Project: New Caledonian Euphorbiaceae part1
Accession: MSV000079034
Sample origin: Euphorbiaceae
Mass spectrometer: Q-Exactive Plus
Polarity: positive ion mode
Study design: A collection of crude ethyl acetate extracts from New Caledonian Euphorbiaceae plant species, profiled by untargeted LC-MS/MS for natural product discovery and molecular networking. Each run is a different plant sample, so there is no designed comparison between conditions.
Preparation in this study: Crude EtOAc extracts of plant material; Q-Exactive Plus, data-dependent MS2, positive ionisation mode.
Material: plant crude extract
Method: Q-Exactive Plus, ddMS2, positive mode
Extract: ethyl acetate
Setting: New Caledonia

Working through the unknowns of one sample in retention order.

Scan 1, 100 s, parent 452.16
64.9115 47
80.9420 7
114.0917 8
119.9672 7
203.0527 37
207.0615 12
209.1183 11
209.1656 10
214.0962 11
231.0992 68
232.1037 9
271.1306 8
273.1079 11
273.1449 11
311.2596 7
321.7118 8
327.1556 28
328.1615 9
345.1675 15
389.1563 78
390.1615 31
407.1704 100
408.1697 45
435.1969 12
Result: By mass alone: 114.0917 C6H12NO+.

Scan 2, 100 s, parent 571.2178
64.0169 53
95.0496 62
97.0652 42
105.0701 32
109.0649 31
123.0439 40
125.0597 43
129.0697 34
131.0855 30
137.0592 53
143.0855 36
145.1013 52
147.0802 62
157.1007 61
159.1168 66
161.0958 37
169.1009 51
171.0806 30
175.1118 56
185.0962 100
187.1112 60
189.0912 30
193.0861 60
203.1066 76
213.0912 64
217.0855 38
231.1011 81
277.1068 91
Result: By mass alone: 169.1009 C13H13+, 159.1168 C12H15+, 157.1007 C12H13+, 145.1013 C11H13+, 143.0855 C11H11+, 131.0855 C10H11+, 129.0697 C10H9+, 125.0597 C7H9O2+, 109.0649 C7H9O+, 105.0701 C8H9+, 97.0652 C6H9O+, 95.0496 C6H7O+.

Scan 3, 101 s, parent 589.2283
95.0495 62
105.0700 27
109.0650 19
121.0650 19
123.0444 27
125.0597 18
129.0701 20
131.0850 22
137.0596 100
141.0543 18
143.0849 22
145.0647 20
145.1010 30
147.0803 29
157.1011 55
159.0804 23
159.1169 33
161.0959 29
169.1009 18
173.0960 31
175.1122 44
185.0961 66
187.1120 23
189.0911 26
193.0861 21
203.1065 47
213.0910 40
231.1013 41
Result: By mass alone: 169.1009 C13H13+, 159.1169 C12H15+, 157.1011 C12H13+, 145.1010 C11H13+, 143.0849 C11H11+, 131.0850 C10H11+, 129.0701 C10H9+, 125.0597 C7H9O2+, 123.0444 C7H7O2+, 121.0650 C8H9O+, 109.0650 C7H9O+, 105.0700 C8H9+, 95.0495 C6H7O+.

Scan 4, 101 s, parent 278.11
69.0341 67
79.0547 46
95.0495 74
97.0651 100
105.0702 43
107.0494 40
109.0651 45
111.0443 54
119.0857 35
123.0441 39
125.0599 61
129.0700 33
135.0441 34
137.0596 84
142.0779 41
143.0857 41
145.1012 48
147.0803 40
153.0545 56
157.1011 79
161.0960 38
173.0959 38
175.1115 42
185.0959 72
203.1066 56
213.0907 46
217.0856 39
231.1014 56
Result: Ion formula probably C15H17O5+. What was isolated is the M+1 isotope of that ion.

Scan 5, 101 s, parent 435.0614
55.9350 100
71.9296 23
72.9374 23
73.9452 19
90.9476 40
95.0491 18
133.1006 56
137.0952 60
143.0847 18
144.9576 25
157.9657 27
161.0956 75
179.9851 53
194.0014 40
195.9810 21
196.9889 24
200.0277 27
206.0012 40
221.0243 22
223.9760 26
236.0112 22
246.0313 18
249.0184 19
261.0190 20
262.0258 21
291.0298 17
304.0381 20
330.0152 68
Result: By mass alone: 133.1006 C10H13+, 95.0491 C6H7O+.

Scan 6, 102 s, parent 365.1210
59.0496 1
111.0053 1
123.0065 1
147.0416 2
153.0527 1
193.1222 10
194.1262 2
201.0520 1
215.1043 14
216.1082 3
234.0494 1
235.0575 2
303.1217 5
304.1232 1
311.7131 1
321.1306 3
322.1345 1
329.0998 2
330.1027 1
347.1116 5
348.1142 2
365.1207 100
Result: By mass alone: 59.0496 C3H7O+.

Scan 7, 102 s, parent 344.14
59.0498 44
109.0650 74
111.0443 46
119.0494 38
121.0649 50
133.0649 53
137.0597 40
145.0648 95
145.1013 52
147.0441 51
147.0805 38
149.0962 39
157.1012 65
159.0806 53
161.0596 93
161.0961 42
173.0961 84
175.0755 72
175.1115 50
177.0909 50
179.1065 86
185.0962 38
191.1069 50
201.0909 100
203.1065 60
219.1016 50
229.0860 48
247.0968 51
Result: By mass alone: 157.1012 C12H13+, 149.0962 C10H13O+, 145.1013 C11H13+, 121.0649 C8H9O+, 111.0443 C6H7O2+, 109.0650 C7H9O+, 59.0498 C3H7O+.

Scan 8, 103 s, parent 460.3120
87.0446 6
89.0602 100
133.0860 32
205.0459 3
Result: By mass alone: 133.0860 C6H13O3+, 89.0602 C4H9O2+, 87.0446 C4H7O2+. Often a marker: 133.0860 (polyethylene glycol unit), 89.0602 (polyethylene glycol unit); isomers are possible.

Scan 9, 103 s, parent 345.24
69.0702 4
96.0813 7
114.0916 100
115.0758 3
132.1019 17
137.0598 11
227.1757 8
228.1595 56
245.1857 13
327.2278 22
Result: By mass alone: 132.1019 C6H14NO2+, 114.0916 C6H12NO+, 96.0813 C6H10N+.

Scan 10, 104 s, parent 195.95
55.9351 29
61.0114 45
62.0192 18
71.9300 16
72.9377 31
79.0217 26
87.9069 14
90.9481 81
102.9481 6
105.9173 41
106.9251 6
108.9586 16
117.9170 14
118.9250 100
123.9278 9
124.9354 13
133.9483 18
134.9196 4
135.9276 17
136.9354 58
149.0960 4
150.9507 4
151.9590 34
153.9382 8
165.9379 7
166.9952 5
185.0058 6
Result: Likely inorganic or metal-containing ion.

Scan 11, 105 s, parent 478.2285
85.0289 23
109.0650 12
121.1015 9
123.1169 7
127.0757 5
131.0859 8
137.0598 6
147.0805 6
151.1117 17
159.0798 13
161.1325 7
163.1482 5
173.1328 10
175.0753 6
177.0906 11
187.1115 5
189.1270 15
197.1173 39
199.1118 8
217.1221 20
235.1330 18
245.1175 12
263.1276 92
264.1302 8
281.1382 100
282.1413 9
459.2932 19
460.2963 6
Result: By mass alone: 173.1328 C13H17+, 163.1482 C12H19+, 161.1325 C12H17+, 151.1117 C10H15O+, 131.0859 C10H11+, 127.0757 C7H11O2+, 123.1169 C9H15+, 121.1015 C9H13+, 109.0650 C7H9O+, 85.0289 C4H5O2+.

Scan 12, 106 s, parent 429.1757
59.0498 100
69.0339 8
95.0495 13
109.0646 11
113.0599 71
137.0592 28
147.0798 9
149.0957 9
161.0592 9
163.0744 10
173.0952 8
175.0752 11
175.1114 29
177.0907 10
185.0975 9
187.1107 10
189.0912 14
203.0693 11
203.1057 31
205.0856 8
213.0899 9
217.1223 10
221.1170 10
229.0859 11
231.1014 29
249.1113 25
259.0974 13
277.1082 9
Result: By mass alone: 113.0599 C6H9O2+, 95.0495 C6H7O+, 69.0339 C4H5O+, 59.0498 C3H7O+.

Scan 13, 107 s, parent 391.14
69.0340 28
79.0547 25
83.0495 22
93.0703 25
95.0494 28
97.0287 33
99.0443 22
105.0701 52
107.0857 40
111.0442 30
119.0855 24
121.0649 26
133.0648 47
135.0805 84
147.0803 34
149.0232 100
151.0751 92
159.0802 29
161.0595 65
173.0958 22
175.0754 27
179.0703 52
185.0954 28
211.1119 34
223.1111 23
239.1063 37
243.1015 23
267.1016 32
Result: By mass alone: 135.0805 C9H11O+, 121.0649 C8H9O+, 119.0855 C9H11+, 111.0442 C6H7O2+, 107.0857 C8H11+, 105.0701 C8H9+, 99.0443 C5H7O2+, 97.0287 C5H5O2+, 95.0494 C6H7O+, 93.0703 C7H9+, 83.0495 C5H7O+, 79.0547 C6H7+, 69.0340 C4H5O+.

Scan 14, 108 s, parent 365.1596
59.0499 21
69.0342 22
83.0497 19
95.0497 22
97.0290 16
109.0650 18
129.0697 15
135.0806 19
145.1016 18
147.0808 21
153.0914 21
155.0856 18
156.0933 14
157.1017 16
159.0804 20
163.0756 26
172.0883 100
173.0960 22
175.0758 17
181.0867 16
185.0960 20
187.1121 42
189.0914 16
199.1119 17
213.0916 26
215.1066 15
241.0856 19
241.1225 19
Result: By mass alone: 157.1017 C12H13+, 155.0856 C12H11+, 145.1016 C11H13+, 135.0806 C9H11O+, 129.0697 C10H9+, 109.0650 C7H9O+, 97.0290 C5H5O2+, 95.0497 C6H7O+, 83.0497 C5H7O+, 69.0342 C4H5O+, 59.0499 C3H7O+.

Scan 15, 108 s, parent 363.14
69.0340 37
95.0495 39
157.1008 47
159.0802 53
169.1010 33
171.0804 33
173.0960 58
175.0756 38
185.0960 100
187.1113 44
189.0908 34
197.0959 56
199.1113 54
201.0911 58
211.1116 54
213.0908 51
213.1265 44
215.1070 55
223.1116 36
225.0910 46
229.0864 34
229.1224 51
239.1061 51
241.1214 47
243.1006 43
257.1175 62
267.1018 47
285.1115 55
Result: By mass alone: 169.1010 C13H13+, 157.1008 C12H13+, 95.0495 C6H7O+, 69.0340 C4H5O+.
